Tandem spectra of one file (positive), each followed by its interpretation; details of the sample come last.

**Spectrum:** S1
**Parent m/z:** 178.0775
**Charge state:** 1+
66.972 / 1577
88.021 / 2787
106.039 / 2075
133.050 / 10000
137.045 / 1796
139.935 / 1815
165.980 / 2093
No confident match or formula. Elutes at 3.3 min. CE 35.

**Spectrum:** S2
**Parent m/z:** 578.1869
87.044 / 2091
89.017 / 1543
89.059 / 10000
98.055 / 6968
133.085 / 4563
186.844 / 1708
No confident match or formula. The spectrum may be mixed. Elutes at 3.3 min. CE 35.

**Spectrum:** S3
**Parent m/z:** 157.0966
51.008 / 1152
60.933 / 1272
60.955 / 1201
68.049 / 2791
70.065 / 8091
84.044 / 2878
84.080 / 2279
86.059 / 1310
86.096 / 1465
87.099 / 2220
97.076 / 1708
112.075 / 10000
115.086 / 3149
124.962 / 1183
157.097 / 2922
C7H13N2O2+; most likely C7H12N2O2 as [M+H]+. No structure assigned. Elutes at 3.3 min. CE 35.
Peak assignments: 68.049 C4H6N+ loss of C3H7NO2 | 70.065 C4H8N+ loss of C3H5NO2 | 84.044 C4H6NO+ loss of C3H7NO | 84.080 C5H10N+ loss of C2H3NO2 | 86.059 C4H8NO+ loss of C3H5NO | 86.096 C5H12N+ loss of C2HNO2 | 97.076 C5H9N2+ loss of C2H4O2 | 112.075 C6H10NO+ loss of CH3NO | 115.086 C5H11N2O+ loss of C2H2O | 157.097 C7H13N2O2+ precursor

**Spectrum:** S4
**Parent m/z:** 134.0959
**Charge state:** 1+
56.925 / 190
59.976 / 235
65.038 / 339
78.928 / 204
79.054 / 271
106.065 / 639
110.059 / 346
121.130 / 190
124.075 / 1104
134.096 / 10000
Ion formula C9H12N+; adduct and structure open. May be an in-source fragment. Elutes at 3.3 min. CE 35.

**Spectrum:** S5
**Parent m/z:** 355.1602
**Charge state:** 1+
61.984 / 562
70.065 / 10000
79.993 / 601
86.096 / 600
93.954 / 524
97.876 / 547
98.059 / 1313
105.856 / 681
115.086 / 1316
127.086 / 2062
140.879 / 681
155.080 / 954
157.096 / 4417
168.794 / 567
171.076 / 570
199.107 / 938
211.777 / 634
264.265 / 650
Ranked ion formulas (unconfirmed): C15H23N4O6+ 0.40. Elutes at 3.3 min. CE 35.

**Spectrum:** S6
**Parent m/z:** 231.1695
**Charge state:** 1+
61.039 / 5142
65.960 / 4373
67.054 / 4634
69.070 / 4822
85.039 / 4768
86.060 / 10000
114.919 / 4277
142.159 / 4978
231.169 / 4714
Ion formula probably C11H23N2O3+. Elutes at 3.4 min. CE 35.
Peak assignments: 67.054 C5H7+ | 69.070 C5H9+ | 85.039 C3H5N2O+ | 86.060 C4H8NO+ | 142.159 C9H20N+ loss of C2H3NO3 | 231.169 C11H23N2O3+ precursor

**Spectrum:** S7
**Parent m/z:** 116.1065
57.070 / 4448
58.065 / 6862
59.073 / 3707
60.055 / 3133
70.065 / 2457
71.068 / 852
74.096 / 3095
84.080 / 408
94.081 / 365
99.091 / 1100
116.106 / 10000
C6H14NO+; most likely C6H14NO as [M]+. No structure assigned. The spectrum may be mixed. Elutes at 3.4 min. CE 35.
Peak assignments: 57.070 C4H9+ loss of C2H5NO | 58.065 C3H8N+ loss of C3H6O | 70.065 C4H8N+ loss of C2H6O | 74.096 C4H12N+ loss of C2H2O | 84.080 C5H10N+ loss of CH4O | 116.106 C6H14NO+ precursor
Chance of each structure for C6H14NO [M]+: Acetonyltrimethylammonium, CC(=O)C[N+](C)(C)C: 0.50 | not listed: 0.50

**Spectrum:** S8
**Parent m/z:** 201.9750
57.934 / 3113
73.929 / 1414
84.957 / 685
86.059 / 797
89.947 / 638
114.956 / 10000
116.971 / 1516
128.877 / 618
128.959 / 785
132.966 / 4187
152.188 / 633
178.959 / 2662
Reads as inorganic or metal-containing ion. The spectrum may be mixed. Elutes at 3.4 min. CE 35.

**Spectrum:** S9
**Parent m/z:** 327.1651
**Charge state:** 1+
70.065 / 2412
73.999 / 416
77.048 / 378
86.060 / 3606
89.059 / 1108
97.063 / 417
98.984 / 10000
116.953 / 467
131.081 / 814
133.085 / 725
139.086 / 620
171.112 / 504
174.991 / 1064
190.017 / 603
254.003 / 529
No confident match or formula. The spectrum may be mixed. Elutes at 3.4 min. CE 35.

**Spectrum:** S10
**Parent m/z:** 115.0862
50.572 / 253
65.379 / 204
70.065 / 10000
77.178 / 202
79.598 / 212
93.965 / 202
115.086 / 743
C5H11N2O+; most likely C5H10N2O as [M+H]+. No structure assigned. Likely class: Carboxylic acids and derivatives. A better scan would help confirm this. Elutes at 3.4 min. CE 35.
Peak assignments: 70.065 C4H8N+ loss of CH3NO | 115.086 C5H11N2O+ precursor
Chance of each structure for C5H10N2O [M+H]+: prolinamide, NC(=O)C1CCCN1: 0.29 | not listed: 0.71

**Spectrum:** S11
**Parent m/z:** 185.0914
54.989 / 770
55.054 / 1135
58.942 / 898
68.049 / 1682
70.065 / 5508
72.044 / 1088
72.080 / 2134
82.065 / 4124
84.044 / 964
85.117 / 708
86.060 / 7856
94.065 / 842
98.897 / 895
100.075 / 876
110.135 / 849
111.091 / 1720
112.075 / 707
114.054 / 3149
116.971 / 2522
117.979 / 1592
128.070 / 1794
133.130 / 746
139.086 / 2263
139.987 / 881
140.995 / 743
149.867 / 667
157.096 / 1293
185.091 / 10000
Ion formula probably C8H13N2O3+. Elutes at 3.4 min. CE 35.
Peak assignments: 55.054 C4H7+ | 68.049 C4H6N+ | 70.065 C4H8N+ | 72.044 C3H6NO+ | 72.080 C4H10N+ | 82.065 C5H8N+ | 84.044 C4H6NO+ | 86.060 C4H8NO+ loss of C4H5NO2 | 94.065 C6H8N+ loss of C2H5NO3 | 100.075 C5H10NO+ loss of C3H3NO2 | 111.091 C6H11N2+ loss of C2H2O3 | 112.075 C6H10NO+ loss of C2H3NO2 | 114.054 C5H8NO2+ loss of C3H5NO | 128.070 C6H10NO2+ loss of C2H3NO | 139.086 C7H11N2O+ loss of CH2O2 | 157.096 C7H13N2O2+ loss of CO | 185.091 C8H13N2O3+ precursor
Chance of each structure for C8H12N2O3 [M+H]+: 1-(2-cyanoethyl)-1-oxidopyrrolidin-1-ium-2-carboxylic acid, N#CCC[N+]1([O-])CCCC1C(=O)O: 0.08 | CN1CC(=O)N2CC(O)CC2C1=O: 0.06 | not listed: 0.86

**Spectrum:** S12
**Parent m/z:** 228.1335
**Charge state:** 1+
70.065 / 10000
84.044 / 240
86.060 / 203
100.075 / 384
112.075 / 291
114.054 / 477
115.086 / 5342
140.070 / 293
[M+H]+ of C10H17N3O3; a weak lead is 1-[2-(propanoylamino)acetyl]pyrrolidine-2-carboxamide, CCC(=O)NCC(=O)N1CCCC1C(N)=O or something close to it. Likely class: Carboxylic acids and derivatives. Elutes at 3.4 min. CE 35.
Peak assignments: 70.065 C4H8N+ | 114.054 C5H8NO2+ | 115.086 C5H11N2O+
Chance of each structure for C10H17N3O3 [M+H]+: 1-[2-(propanoylamino)acetyl]pyrrolidine-2-carboxamide, CCC(=O)NCC(=O)N1CCCC1C(N)=O: 0.51 | not listed: 0.49

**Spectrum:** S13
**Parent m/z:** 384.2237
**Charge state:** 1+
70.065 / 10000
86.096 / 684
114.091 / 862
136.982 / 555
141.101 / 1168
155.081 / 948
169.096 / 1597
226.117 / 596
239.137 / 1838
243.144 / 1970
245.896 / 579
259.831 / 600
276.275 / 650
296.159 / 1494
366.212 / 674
Ion formula probably C17H30N5O5+. Elutes at 3.4 min. CE 35.
Peak assignments: 70.065 C4H8N+ | 86.096 C5H12N+ | 114.091 C6H12NO+ | 141.101 C7H13N2O+ | 155.081 C7H11N2O2+ | 169.096 C8H13N2O2+ | 226.117 C10H16N3O3+ | 239.137 C12H19N2O3+ | 243.144 C10H19N4O3+ | 296.159 C14H22N3O4+ loss of C3H8N2O | 366.212 C17H28N5O4+ loss of H2O

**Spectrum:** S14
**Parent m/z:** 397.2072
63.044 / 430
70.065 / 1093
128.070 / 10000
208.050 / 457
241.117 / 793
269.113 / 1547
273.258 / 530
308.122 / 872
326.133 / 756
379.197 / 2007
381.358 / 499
Ion formula probably C18H29N4O6+. Elutes at 3.4 min. CE 35.
Peak assignments: 63.044 C2H7O2+ | 70.065 C4H8N+ | 128.070 C6H10NO2+ | 241.117 C11H17N2O4+ | 269.113 C12H17N2O5+ | 308.122 C14H18N3O5+ loss of C4H11NO | 326.133 C14H20N3O6+ loss of C4H9N | 379.197 C18H27N4O5+ loss of H2O

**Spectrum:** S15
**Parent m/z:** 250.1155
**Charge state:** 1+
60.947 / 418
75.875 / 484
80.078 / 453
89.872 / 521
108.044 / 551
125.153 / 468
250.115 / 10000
Ion formula C10H17N3NaO3+; adduct and structure open. Another ion of the same compound would help confirm this. Elutes at 3.4 min. CE 35.

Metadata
Source: Homo sapiens
Mass spectrometer: Obitrap ID-X Tribrid
Clinical group: deceased body donor
Decomposition stage: Skeletonised
Time: 834 days post-mortem
Method: HILIC, positive ESI, metabolomics
Material: tibial bone
Dataset: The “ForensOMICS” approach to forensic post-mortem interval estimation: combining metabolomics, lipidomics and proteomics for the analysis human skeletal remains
